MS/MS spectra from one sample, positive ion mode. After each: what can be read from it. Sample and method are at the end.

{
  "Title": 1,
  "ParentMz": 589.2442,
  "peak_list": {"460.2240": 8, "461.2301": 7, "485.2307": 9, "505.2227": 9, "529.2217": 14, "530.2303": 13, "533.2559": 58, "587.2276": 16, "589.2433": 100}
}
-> Formula candidates: C29H42NaO9S+ (score 0.16, explains 100%). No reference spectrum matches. Elutes at 16.6 min.

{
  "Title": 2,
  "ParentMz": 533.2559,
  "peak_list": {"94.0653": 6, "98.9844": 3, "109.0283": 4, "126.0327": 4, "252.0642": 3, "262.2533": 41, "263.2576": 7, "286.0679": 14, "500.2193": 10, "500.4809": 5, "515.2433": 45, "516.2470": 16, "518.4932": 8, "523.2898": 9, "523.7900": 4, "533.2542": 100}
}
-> Best ion formula, uncertain: C33H33N4O3+. A better scan would help confirm this. Elutes at 16.6 min.

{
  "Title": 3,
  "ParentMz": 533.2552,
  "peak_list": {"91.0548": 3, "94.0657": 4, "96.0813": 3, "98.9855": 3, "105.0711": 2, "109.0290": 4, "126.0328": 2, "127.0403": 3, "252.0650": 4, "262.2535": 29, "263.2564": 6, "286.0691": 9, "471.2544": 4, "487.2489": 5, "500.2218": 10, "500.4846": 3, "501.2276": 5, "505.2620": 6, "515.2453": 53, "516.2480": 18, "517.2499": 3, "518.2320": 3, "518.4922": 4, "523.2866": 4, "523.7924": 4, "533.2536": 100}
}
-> Ion C33H33N4O3+, likely [M+H]+ of C33H32N4O3; structure open. Likely class: Tetrapyrroles and derivatives. A better scan would help confirm this. (p = 0.75). Elutes at 16.6 min.
Peaks: 91.0548 C7H7+; 94.0657 C6H8N+; 96.0813 C6H10N+; 109.0290 C6H5O2+; 471.2544 C32H31N4+ loss of CH2O3; 487.2489 C32H31N4O+ loss of CH2O2; 500.2218 C32H28N4O2+•; 501.2276 C32H29N4O2+ loss of CH4O; 505.2620 C32H33N4O2+ loss of CO; 515.2453 C33H31N4O2+ loss of H2O; 533.2536 precursor

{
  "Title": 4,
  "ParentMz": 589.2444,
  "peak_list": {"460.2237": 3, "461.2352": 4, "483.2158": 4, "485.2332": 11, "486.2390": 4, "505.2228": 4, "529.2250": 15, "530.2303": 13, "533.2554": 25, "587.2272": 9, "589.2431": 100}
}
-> Neutral losses: C2H4O2 to 529.2250. Formula candidates: C34H37O9+ (score 0.50, explains 100%). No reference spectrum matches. Elutes at 16.6 min.

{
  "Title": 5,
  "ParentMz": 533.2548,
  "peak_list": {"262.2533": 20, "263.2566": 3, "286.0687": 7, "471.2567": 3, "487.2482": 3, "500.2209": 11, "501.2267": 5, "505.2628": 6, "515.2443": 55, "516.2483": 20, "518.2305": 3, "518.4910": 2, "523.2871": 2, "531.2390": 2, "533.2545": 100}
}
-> Ion C33H33N4O3+, likely [M+H]+ of C33H32N4O3; structure open. Likely class: Tetrapyrroles and derivatives. A better scan would help confirm this. (p = 0.75). Elutes at 16.6 min.
Peaks: 471.2567 C32H31N4+ loss of CH2O3; 487.2482 C32H31N4O+ loss of CH2O2; 500.2209 C32H28N4O2+•; 505.2628 C32H33N4O2+ loss of CO; 515.2443 C33H31N4O2+ loss of H2O; 533.2545 precursor

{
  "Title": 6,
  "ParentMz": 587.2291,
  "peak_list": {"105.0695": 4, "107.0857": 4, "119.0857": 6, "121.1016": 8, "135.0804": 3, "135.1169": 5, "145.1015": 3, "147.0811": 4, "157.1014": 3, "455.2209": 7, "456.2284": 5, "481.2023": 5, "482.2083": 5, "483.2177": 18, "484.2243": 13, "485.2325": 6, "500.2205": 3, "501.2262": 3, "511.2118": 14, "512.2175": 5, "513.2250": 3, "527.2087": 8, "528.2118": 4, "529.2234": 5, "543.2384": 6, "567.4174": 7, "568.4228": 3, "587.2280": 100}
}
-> Best ion formula, uncertain: C35H31N4O5+. Elutes at 16.7 min.

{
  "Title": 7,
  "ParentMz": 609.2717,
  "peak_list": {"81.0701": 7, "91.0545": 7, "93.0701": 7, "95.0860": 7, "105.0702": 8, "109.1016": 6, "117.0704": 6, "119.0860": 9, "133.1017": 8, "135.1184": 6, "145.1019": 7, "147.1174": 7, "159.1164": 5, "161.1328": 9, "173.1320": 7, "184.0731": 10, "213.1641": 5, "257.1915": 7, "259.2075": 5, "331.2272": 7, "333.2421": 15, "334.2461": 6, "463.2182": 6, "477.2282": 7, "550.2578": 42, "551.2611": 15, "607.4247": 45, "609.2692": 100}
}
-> Neutral losses: C5H8O4 to 477.2282. By mass alone: 173.1320 C13H17+, 161.1328 C12H17+, 159.1164 C12H15+, 147.1174 C11H15+, 145.1019 C11H13+, 133.1017 C10H13+, 119.0860 C9H11+, 117.0704 C9H9+, 109.1016 C8H13+, 105.0702 C8H9+, 95.0860 C7H11+, 93.0701 C7H9+, 91.0545 C7H7+, 81.0701 C6H9+. No confident formula. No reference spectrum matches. Elutes at 16.8 min.

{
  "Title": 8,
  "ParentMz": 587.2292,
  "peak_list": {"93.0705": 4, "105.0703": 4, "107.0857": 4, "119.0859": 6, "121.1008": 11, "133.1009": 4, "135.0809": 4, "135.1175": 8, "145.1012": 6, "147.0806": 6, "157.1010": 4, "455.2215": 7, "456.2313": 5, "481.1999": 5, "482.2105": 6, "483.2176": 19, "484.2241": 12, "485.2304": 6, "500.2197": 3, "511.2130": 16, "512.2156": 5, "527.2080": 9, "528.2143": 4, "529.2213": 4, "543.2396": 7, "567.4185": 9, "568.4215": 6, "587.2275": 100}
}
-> Neutral losses: CO2 to 543.2396, C2H4O2 to 527.2080. By mass alone: 157.1010 C12H13+, 145.1012 C11H13+, 135.1175 C10H15+, 135.0809 C9H11O+, 133.1009 C10H13+, 121.1008 C9H13+, 119.0859 C9H11+, 107.0857 C8H11+, 105.0703 C8H9+, 93.0705 C7H9+. No confident formula. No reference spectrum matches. Elutes at 16.8 min.

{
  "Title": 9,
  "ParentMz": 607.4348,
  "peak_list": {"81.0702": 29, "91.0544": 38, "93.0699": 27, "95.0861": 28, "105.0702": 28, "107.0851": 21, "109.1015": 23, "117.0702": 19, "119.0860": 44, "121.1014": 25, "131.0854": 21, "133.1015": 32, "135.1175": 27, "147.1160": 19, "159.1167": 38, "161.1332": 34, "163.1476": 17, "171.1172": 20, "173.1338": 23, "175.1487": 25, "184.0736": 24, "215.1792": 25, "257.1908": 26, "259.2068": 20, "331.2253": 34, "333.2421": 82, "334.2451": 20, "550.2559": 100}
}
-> Best ion formula, uncertain: C39H59O5+. Likely class: Glycerolipids. (p = 0.89). Elutes at 16.8 min.
Peaks: 81.0702 C6H9+; 91.0544 C7H7+; 93.0699 C7H9+; 95.0861 C7H11+; 105.0702 C8H9+; 107.0851 C8H11+; 109.1015 C8H13+; 117.0702 C9H9+; 119.0860 C9H11+; 121.1014 C9H13+; 131.0854 C10H11+; 133.1015 C10H13+; 135.1175 C10H15+; 159.1167 C12H15+; 161.1332 C12H17+; 163.1476 C12H19+; 171.1172 C13H15+; 173.1338 C13H17+; 175.1487 C13H19+; 184.0736 C9H12O4+•; 215.1792 C16H23+; 257.1908 C18H25O+; 259.2068 C18H27O+; 333.2421 C21H33O3+

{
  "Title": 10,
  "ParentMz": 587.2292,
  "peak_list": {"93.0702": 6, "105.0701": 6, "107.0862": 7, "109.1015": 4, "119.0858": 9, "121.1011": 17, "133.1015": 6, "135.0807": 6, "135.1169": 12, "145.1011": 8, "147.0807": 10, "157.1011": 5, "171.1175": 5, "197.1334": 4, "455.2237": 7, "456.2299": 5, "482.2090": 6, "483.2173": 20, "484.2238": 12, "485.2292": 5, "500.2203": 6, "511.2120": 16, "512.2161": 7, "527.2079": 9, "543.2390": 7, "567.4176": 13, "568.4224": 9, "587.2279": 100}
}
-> Neutral losses: CO2 to 543.2390, C2H4O2 to 527.2079. By mass alone: 171.1175 C13H15+, 157.1011 C12H13+, 145.1011 C11H13+, 135.1169 C10H15+, 135.0807 C9H11O+, 133.1015 C10H13+, 121.1011 C9H13+, 119.0858 C9H11+, 109.1015 C8H13+, 107.0862 C8H11+, 105.0701 C8H9+, 93.0702 C7H9+. Formula candidates: C34H35O9+ (score 0.19, explains 85%). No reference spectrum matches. Elutes at 16.8 min.

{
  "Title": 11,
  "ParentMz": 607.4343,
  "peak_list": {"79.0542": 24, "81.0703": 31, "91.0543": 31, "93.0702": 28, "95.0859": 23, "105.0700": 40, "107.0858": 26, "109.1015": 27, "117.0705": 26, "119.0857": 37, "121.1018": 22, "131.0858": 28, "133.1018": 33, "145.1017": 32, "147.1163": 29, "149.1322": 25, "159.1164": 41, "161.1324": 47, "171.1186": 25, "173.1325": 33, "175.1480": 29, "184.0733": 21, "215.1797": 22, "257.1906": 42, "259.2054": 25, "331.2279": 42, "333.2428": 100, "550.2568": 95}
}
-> Best ion formula, uncertain: C39H59O5+. Elutes at 16.8 min.
Peaks: 79.0542 C6H7+; 81.0703 C6H9+; 91.0543 C7H7+; 93.0702 C7H9+; 95.0859 C7H11+; 105.0700 C8H9+; 107.0858 C8H11+; 109.1015 C8H13+; 117.0705 C9H9+; 119.0857 C9H11+; 121.1018 C9H13+; 131.0858 C10H11+; 133.1018 C10H13+; 145.1017 C11H13+; 147.1163 C11H15+; 149.1322 C11H17+; 159.1164 C12H15+; 161.1324 C12H17+; 173.1325 C13H17+; 175.1480 C13H19+; 184.0733 C9H12O4+•; 215.1797 C16H23+; 257.1906 C18H25O+; 259.2054 C18H27O+; 331.2279 C21H31O3+; 333.2428 C21H33O3+

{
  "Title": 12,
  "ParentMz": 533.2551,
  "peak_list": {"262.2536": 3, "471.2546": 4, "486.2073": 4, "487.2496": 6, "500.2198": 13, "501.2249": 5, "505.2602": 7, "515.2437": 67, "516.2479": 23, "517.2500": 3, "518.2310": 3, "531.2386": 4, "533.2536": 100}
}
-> Ion C33H33N4O3+, likely [M+H]+ of C33H32N4O3; structure open. Likely class: Tetrapyrroles and derivatives. (p = 0.77). Elutes at 16.8 min.
Peaks: 471.2546 C32H31N4+ loss of CH2O3; 487.2496 C32H31N4O+ loss of CH2O2; 500.2198 C32H28N4O2+•; 505.2602 C32H33N4O2+ loss of CO; 515.2437 C33H31N4O2+ loss of H2O; 533.2536 precursor

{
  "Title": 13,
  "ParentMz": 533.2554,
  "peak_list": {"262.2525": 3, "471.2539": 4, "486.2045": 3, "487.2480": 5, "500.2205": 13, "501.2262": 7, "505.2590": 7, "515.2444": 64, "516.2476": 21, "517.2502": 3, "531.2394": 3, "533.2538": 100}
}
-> Ion C33H33N4O3+, likely [M+H]+ of C33H32N4O3; structure open. (p = 0.77). Elutes at 16.9 min.
Peaks: 471.2539 C32H31N4+ loss of CH2O3; 487.2480 C32H31N4O+ loss of CH2O2; 500.2205 C32H28N4O2+•; 505.2590 C32H33N4O2+ loss of CO; 515.2444 C33H31N4O2+ loss of H2O; 533.2538 precursor

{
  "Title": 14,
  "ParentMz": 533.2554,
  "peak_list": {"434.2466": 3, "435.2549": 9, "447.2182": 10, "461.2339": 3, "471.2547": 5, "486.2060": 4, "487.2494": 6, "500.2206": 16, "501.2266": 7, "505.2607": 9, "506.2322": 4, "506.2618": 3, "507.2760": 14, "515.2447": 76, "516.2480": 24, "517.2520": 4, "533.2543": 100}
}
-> Ion C33H33N4O3+, likely [M+H]+ of C33H32N4O3; structure open. A better scan would help confirm this. (p = 0.75). Elutes at 16.9 min.
Peaks: 435.2549 C29H31N4+ loss of C4H2O3; 447.2182 C29H27N4O+ loss of C4H6O2; 461.2339 C30H29N4O+ loss of C3H4O2; 471.2547 C32H31N4+ loss of CH2O3; 487.2494 C32H31N4O+ loss of CH2O2; 500.2206 C32H28N4O2+•; 505.2607 C32H33N4O2+ loss of CO; 515.2447 C33H31N4O2+ loss of H2O; 533.2543 precursor

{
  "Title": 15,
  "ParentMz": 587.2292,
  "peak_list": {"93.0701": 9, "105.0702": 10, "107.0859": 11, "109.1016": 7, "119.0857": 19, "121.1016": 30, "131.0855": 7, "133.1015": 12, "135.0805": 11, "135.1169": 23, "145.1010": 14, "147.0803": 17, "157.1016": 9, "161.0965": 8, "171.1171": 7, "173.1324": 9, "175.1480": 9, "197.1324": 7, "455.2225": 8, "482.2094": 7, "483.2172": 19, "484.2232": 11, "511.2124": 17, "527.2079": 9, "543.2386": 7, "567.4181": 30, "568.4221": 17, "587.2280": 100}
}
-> Best ion formula, uncertain: C35H31N4O5+. A better scan would help confirm this. (p = 0.69). Elutes at 16.9 min.
Peaks: 93.0701 C7H9+; 105.0702 C8H9+; 107.0859 C8H11+; 109.1016 C8H13+; 119.0857 C9H11+; 121.1016 C9H13+; 131.0855 C10H11+; 133.1015 C10H13+; 135.0805 C9H11O+; 135.1169 C10H15+; 145.1010 C11H13+; 147.0803 C10H11O+; 157.1016 C12H13+; 161.0965 C11H13O+; 171.1171 C13H15+; 173.1324 C13H17+; 175.1480 C13H19+; 197.1324 C15H17+; 482.2094 C29H28N3O4+; 511.2124 C33H27N4O2+ loss of C2H4O3; 527.2079 C33H27N4O3+ loss of C2H4O2; 543.2386 C34H31N4O3+ loss of CO2; 587.2280 precursor
Chance of each structure for C35H30N4O5 [M+H]+: C=CC1=C(C)c2cc3[nH]c(c(C=CC(=O)O)c3C)c3c4nc(cc5[nH]c(cc1n2)c(C)c5C=C)C(C)=C4C(=O)C3C(=O)OC: 27%; something else: 73%

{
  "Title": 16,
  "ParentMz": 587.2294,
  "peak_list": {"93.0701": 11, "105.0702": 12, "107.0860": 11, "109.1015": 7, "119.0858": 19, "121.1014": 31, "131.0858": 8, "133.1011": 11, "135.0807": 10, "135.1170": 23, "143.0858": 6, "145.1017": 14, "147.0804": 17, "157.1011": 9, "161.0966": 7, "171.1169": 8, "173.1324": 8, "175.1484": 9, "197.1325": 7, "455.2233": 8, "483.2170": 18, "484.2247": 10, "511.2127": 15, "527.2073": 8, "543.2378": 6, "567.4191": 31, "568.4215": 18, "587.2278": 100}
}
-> Best ion formula, uncertain: C35H31N4O5+. A better scan would help confirm this. (p = 0.69). Elutes at 16.9 min.
Peaks: 93.0701 C7H9+; 105.0702 C8H9+; 107.0860 C8H11+; 109.1015 C8H13+; 119.0858 C9H11+; 121.1014 C9H13+; 131.0858 C10H11+; 133.1011 C10H13+; 135.0807 C9H11O+; 135.1170 C10H15+; 143.0858 C11H11+; 145.1017 C11H13+; 147.0804 C10H11O+; 157.1011 C12H13+; 161.0966 C11H13O+; 171.1169 C13H15+; 173.1324 C13H17+; 175.1484 C13H19+; 197.1325 C15H17+; 511.2127 C33H27N4O2+ loss of C2H4O3; 527.2073 C33H27N4O3+ loss of C2H4O2; 543.2378 C34H31N4O3+ loss of CO2; 587.2278 precursor
Chance of each structure for C35H30N4O5 [M+H]+: C=CC1=C(C)c2cc3[nH]c(c(C=CC(=O)O)c3C)c3c4nc(cc5[nH]c(cc1n2)c(C)c5C=C)C(C)=C4C(=O)C3C(=O)OC: 27%; something else: 73%

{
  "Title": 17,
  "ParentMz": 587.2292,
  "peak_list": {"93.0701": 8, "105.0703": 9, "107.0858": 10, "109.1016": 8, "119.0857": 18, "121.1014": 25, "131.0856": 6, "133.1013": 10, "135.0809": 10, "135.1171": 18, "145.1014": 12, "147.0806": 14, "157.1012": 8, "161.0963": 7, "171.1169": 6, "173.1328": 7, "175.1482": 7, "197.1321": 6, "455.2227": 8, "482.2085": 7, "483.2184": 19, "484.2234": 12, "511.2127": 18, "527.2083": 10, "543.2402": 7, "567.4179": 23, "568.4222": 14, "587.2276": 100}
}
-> Best ion formula, uncertain: C35H31N4O5+. A better scan would help confirm this. (p = 0.69). Elutes at 17.0 min.
Peaks: 93.0701 C7H9+; 105.0703 C8H9+; 107.0858 C8H11+; 109.1016 C8H13+; 119.0857 C9H11+; 121.1014 C9H13+; 131.0856 C10H11+; 133.1013 C10H13+; 135.0809 C9H11O+; 135.1171 C10H15+; 145.1014 C11H13+; 147.0806 C10H11O+; 157.1012 C12H13+; 161.0963 C11H13O+; 171.1169 C13H15+; 173.1328 C13H17+; 175.1482 C13H19+; 197.1321 C15H17+; 482.2085 C29H28N3O4+; 511.2127 C33H27N4O2+ loss of C2H4O3; 527.2083 C33H27N4O3+ loss of C2H4O2; 543.2402 C34H31N4O3+ loss of CO2; 587.2276 precursor
Chance of each structure for C35H30N4O5 [M+H]+: C=CC1=C(C)c2cc3[nH]c(c(C=CC(=O)O)c3C)c3c4nc(cc5[nH]c(cc1n2)c(C)c5C=C)C(C)=C4C(=O)C3C(=O)OC: 27%; something else: 73%

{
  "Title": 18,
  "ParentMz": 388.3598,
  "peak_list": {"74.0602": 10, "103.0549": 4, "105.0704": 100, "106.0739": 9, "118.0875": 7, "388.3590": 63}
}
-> Best ion formula, uncertain: C26H46NO+. (p = 0.79). Elutes at 17.1 min.
Peaks: 74.0602 C3H8NO+; 103.0549 C8H7+; 105.0704 C8H9+; 388.3590 precursor

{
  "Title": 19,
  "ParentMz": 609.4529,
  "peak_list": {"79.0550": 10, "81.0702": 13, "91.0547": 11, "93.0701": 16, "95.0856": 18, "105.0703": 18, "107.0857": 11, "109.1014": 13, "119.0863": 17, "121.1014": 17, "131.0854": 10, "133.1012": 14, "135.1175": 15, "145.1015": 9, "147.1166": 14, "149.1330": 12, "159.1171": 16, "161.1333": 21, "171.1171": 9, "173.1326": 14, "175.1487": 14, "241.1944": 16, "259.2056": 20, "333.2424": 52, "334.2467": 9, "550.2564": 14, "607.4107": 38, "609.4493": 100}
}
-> Best ion formula, uncertain: C39H61O5+. Elutes at 17.1 min.
Peaks: 79.0550 C6H7+; 81.0702 C6H9+; 91.0547 C7H7+; 93.0701 C7H9+; 95.0856 C7H11+; 105.0703 C8H9+; 107.0857 C8H11+; 109.1014 C8H13+; 119.0863 C9H11+; 121.1014 C9H13+; 131.0854 C10H11+; 133.1012 C10H13+; 135.1175 C10H15+; 145.1015 C11H13+; 147.1166 C11H15+; 149.1330 C11H17+; 159.1171 C12H15+; 161.1333 C12H17+; 171.1171 C13H15+; 173.1326 C13H17+; 175.1487 C13H19+; 241.1944 C18H25+; 259.2056 C18H27O+; 333.2424 C21H33O3+; 609.4493 precursor

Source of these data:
Organism: Orbicella faveolata
Mass spectrometer: impact II
Preparation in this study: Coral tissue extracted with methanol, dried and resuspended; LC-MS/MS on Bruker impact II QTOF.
Setting: Sand
Health: healthy (SCTLD absent)
Material: coral tissue extract
Treatment: amoxicillin
Time: Winter
Study: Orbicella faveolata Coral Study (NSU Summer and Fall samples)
